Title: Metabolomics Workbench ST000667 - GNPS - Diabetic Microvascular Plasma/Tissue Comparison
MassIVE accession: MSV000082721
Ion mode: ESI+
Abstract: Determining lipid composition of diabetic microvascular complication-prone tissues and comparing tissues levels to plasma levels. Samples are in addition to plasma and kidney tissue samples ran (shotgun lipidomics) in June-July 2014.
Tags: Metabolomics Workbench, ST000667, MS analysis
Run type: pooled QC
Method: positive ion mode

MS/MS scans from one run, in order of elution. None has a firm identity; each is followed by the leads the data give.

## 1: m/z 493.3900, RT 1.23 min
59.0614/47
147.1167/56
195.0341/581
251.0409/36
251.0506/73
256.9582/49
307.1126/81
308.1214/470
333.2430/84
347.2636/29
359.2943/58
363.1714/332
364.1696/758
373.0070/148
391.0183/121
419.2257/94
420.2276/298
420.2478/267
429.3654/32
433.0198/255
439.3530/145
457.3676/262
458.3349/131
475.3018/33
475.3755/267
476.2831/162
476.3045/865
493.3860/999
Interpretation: Low-mass fragments fit 147.1167 C11H15+, 59.0614 C2H7N2+.

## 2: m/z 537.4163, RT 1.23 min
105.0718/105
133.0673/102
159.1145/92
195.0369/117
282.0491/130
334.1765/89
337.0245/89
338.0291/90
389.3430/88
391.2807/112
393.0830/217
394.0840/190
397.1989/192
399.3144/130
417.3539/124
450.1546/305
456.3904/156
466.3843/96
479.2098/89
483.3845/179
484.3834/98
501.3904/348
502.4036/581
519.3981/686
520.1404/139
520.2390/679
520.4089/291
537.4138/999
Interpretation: Not annotated.

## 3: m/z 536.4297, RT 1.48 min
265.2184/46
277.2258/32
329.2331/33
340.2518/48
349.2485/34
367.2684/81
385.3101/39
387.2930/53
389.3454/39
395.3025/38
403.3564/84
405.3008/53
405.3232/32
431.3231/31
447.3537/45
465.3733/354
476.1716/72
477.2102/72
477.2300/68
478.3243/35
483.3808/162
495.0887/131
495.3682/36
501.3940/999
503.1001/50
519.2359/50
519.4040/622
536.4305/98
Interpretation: Precursor loses NH3 to 519.4040, H2O + NH3 to 501.3940. Formula candidates: C32H58NO5+ (50% of fragment height). The first would be C32H54O5 as [M+NH4]+. Assuming C32H58NO5+: fragment formulas: 519.4040 C32H55O5+, 501.3940 C32H53O4+, 465.3733 C32H49O2+, 405.3008 C25H41O4+, 403.3564 C27H47O2+, 265.2184 C17H29O2+.

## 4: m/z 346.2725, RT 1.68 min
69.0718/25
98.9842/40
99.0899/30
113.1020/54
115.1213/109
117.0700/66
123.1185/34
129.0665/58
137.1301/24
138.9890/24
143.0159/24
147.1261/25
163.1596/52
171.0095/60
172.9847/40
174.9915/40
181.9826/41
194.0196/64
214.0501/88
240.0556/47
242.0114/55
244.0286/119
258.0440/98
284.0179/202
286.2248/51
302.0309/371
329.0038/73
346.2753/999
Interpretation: Low-mass fragments fit 129.0665 C5H9N2O2+, 117.0700 C9H9+.

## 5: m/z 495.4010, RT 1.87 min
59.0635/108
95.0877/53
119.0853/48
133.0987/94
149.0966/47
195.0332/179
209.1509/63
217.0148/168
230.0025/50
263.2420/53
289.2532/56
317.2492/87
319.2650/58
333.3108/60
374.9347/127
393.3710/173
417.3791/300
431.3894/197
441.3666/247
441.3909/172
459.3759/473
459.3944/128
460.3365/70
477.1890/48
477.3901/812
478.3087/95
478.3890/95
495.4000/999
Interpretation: Precursor loses CH2O2 + H2O to 431.3894. Low-mass fragments fit 149.0966 C10H13O+, 119.0853 C9H11+.

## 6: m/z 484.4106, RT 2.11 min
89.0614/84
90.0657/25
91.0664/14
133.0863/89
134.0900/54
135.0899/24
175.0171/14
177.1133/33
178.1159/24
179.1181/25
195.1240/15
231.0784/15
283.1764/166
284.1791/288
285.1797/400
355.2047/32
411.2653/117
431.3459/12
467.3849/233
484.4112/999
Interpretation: Ion formula probably C25H56NO7+. What was isolated is the M+2 isotope of that ion.

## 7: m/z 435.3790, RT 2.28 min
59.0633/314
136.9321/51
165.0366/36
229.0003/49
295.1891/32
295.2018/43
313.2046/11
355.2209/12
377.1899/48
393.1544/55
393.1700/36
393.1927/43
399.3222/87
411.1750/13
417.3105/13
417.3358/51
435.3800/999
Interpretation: The ion is C23H51N2O5+. Another ion of the same compound would help confirm this.

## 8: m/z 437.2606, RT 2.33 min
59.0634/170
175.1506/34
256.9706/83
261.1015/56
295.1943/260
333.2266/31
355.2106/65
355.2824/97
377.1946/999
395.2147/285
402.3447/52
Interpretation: Precursor loses C3H6 to 395.2147. Formula candidates: C27H37N2OS+ (58% of fragment height).

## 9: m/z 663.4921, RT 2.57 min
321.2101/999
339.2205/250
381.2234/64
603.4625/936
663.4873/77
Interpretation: Formula candidates: C38H67N2O7+ (76% of fragment height).

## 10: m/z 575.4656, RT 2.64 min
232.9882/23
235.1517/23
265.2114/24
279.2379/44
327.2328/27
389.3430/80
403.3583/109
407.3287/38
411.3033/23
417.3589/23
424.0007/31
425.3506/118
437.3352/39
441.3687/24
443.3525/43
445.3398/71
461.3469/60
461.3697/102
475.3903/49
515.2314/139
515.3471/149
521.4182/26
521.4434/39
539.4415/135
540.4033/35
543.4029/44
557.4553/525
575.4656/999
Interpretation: Ion formula probably C36H63O5+. Another ion of the same compound would help confirm this.

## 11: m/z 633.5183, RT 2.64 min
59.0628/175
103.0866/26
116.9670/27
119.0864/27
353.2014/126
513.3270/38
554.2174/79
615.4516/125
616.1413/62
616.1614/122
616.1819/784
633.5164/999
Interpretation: The ion is C38H69N2O5+. Another ion of the same compound would help confirm this.

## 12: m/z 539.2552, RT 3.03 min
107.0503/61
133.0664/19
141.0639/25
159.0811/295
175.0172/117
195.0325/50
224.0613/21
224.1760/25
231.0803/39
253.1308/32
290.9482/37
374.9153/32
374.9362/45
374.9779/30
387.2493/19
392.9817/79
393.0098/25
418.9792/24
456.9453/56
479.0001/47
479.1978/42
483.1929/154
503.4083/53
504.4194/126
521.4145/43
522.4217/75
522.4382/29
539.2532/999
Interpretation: Low-mass fragments fit 107.0503 C7H7O+.

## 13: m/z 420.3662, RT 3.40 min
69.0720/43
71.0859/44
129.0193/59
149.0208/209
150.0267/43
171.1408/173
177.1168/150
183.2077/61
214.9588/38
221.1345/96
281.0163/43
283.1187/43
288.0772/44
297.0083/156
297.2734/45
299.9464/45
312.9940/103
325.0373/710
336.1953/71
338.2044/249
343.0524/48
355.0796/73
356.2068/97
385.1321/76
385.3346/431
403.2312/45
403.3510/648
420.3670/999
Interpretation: Low-mass fragments fit 129.0193 C5H5O4+, 71.0859 C5H11+.

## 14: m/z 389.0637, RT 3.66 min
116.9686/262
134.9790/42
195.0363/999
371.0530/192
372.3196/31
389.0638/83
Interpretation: Possibly a dimer of the ion at 195.0363.

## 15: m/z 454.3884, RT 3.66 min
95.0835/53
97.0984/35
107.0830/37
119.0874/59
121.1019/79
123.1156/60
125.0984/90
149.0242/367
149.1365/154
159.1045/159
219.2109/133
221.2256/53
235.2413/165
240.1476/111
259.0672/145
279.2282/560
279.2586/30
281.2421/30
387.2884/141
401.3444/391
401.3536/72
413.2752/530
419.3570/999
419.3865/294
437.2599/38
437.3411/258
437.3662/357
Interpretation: Ion formula probably C27H52NO4+.

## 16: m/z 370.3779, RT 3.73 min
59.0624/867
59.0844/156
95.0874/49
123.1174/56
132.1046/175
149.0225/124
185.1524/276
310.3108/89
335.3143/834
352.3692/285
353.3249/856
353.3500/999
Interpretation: Precursor loses H2O to 352.3692. Low-mass fragments fit 123.1174 C9H15+.

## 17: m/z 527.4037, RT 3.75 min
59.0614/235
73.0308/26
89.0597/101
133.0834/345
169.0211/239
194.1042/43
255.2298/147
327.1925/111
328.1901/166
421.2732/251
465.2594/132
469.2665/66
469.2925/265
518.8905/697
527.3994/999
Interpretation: Low-mass fragments fit 89.0597 C4H9O2+, 59.0614 C2H7N2+.

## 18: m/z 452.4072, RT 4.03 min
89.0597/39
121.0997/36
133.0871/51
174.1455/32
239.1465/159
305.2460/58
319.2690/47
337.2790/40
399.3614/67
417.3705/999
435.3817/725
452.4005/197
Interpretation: Precursor loses NH3 to 435.3817. Low-mass fragments fit 133.0871 C6H13O3+.

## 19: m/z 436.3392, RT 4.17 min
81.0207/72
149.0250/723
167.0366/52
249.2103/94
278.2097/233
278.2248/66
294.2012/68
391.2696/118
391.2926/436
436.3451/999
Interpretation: Ion formula probably C26H46NO4+. A better scan would help confirm this.
